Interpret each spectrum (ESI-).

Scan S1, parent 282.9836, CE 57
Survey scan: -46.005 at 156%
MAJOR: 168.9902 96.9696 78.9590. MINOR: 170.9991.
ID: Reads as inorganic or metal-containing ion. Estimated probability 0.65. Observed at 531 s.

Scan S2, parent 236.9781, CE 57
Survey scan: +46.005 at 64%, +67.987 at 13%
MAJOR: 168.9904 [C3H6O6P-] 96.9697 [H2O4P-] 78.9590 [O3P-].
ID: Tentatively Glyceraldehyde 3-phosphate, O=CC(O)COP(=O)(O)O (C3H7O6P, [M-H+HCOONa]-). This ion alone may not settle the call. Estimated probability 0.57. Observed at 531 s.

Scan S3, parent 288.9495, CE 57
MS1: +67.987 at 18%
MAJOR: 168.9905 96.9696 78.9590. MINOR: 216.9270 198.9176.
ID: Ion formula probably C9H7O5P2S-. Observed at 531 s.

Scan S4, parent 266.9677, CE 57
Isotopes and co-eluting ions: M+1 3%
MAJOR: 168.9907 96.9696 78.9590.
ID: Reads as inorganic or metal-containing ion. Estimated probability 0.80. Observed at 531 s.

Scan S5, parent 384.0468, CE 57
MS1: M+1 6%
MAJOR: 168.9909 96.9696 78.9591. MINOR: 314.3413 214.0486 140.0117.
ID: Reads as inorganic or metal-containing ion. Estimated probability 0.80. Observed at 533 s.

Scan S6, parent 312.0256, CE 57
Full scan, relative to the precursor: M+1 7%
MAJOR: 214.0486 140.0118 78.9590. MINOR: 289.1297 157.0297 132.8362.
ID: Mass differences fit H3PO4 to 214.0486. Candidate ion formulas, none certain: C5H16NO10P2- 0.81. If C5H16NO10P2-: main product ions: 214.0486 C5H13NO6P-, 140.0118 C2H7NO4P-, 78.9590 O3P-. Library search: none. Observed at 533 s.

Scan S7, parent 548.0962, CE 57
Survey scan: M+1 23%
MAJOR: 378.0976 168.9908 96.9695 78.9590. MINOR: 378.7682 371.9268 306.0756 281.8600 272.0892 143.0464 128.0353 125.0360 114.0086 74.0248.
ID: No formula scored well. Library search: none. Observed at 535 s.

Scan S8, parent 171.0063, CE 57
MAJOR: 78.9590 [O3P-]. MINOR: 171.0062 [C3H8O6P- (precursor)] 96.9696 [H2O4P-].
ID: Tentatively Glycerol 3-phosphate, O=P(O)(O)OCC(O)CO (C3H9O6P, [M-H]-). Estimated probability 0.53. Observed at 538 s.
Chance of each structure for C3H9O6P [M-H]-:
0.53 Glycerol 3-phosphate, O=P(O)(O)OCC(O)CO
0.23 Glycerol 2-phosphate, O=P(O)(O)OC(CO)CO
0.24 something else

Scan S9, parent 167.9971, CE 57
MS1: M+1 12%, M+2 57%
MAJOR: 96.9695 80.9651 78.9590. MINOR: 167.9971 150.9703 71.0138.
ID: cysteic acid, NC(CS(=O)(=O)O)C(=O)O; C3H7NO5S, [M-H]-. No standard was run. Some main peaks are unassigned, so the spectrum may be mixed. Observed at 541 s.

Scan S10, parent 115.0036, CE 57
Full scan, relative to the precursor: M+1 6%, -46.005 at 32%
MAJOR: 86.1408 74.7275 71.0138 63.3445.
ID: The ion is C4H3O4-. This ion alone may not settle the call. Some main peaks are unassigned, so the spectrum may be mixed. Observed at 544 s.

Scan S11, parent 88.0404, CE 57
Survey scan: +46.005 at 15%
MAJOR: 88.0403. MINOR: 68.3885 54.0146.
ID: The ion is C3H6NO2-. Possibly formed in the source. Observed at 551 s.

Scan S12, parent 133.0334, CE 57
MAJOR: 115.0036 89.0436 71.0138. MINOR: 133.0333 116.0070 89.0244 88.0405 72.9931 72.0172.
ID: Ion C4H6NO4-, likely [M-H]- of C4H7NO4; structure open. What was isolated is the M+1 isotope of that ion. Estimated probability 0.88. The spectrum may be mixed. Observed at 552 s.

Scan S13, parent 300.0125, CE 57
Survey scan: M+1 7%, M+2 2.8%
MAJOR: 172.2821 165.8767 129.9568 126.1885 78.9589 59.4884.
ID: Ion formula probably C7H11NO10P-. Some main peaks are unassigned, so the spectrum may be mixed. Observed at 552 s.

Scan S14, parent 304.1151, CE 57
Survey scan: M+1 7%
MAJOR: 304.1144 [C11H18N3O7- (precursor)] 260.0881 [C9H14N3O6-] 242.0778 [C9H12N3O5-] 167.0449 141.0668 [C6H9N2O2-] 128.0352 [C5H6NO3-] 87.0561 [C3H7N2O-] 74.0245 [C2H4NO2-]. MINOR: 204.0276 198.0890 [C8H12N3O3-] 175.0711 131.0453 [C4H7N2O3-] 83.9971 [C2N2O2-•] 82.0295 [C4H4NO-] 70.0300 [C3H4NO-] 59.9925.
ID: [M-H]- of C11H19N3O7; a weak lead is Glu-Thr-Gly, CC(O)C(NC(=O)C(N)CCC(=O)O)C(=O)NCC(=O)O or something close to it. Estimated probability 0.51. Observed at 565 s.
Chance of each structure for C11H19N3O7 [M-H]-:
0.42 Glu-Thr-Gly, CC(O)C(NC(=O)C(N)CCC(=O)O)C(=O)NCC(=O)O
0.13 Glu-Gly-Thr, CC(O)C(NC(=O)CNC(=O)C(N)CCC(=O)O)C(=O)O
0.45 something else

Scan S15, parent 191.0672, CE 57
MAJOR: 191.0671 [C6H11N2O5- (precursor)] 161.0569 [C5H9N2O4-] 146.9385 131.0461 [C4H7N2O3-] 111.0087 [C5H3O3-] 102.9488 87.9253. MINOR: 173.0092 154.9980 129.0190 [C5H5O4-] 123.9462 117.0673 [C4H9N2O2-] 117.0196 [C4H5O4-] 104.0355 [C3H6NO3-] 103.9204 97.0406 [C4H5N2O-] 87.0561 [C3H7N2O-] 87.0089 [C3H3O3-] 85.0294 [C4H5O2-] 74.0247 [C2H4NO2-] 73.0295 [C3H5O2-] 72.9932 [C2HO3-] 58.9591 57.0346 [C3H5O-].
ID: The ion is C6H11N2O5-. Estimated probability 0.99. The spectrum may be mixed. Observed at 566 s.

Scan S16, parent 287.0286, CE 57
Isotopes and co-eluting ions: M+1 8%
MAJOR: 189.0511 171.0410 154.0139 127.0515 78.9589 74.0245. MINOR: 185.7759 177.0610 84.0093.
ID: Mass differences fit H3PO4 to 189.0511. Candidate ion formulas, none certain: C6H12N2O9P- 0.86. If right, neutral C6H13N2O9P, [M-H]-. If C6H12N2O9P-: fragments: 189.0511 C6H9N2O5-, 154.0139 C6H4NO4-, 127.0515 C5H7N2O2-, 84.0093 C3H2NO2-, 78.9589 O3P-, 74.0245 C2H4NO2-. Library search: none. Observed at 570 s.

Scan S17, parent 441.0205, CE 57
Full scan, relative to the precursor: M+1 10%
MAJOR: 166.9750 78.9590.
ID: Reads as inorganic or metal-containing ion. Estimated probability 0.65. Observed at 574 s.

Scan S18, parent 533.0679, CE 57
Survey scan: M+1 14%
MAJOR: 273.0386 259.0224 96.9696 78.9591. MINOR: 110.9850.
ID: Reads as inorganic or metal-containing ion. Estimated probability 0.80. Observed at 575 s.

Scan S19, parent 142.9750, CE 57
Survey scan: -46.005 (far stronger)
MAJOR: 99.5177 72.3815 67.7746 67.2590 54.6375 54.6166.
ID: Ion formula probably C2H4ClO5-. This ion alone may not settle the call. Some main peaks are unassigned, so the spectrum may be mixed. Observed at 577 s.

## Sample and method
Species: Homo sapiens
Mass spectrometer: Thermo Q Exactive HF hybrid Orbitrap
Strain: A549
Time: 4 days
Material: A549 cells
Treatment: mock infection (DMEM only)
Run details: genotype: Human
Study: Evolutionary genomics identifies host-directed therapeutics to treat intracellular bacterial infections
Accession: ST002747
